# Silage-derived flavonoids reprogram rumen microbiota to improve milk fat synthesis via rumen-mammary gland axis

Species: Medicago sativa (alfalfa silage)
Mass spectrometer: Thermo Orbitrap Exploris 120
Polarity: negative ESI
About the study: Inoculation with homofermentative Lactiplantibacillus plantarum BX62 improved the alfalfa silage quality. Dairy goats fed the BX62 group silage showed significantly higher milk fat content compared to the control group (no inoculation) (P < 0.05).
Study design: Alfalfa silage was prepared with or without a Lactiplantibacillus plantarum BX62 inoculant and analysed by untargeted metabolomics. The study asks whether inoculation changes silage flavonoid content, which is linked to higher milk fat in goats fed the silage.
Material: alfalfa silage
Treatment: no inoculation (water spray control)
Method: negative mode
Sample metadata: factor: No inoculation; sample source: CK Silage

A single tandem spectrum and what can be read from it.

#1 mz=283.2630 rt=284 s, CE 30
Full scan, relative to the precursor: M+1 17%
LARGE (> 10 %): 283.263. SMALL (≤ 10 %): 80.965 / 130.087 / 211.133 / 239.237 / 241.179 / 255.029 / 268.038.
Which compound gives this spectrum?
Likely formula C18H36O2 ([M-H]-, ion C18H35O2-).
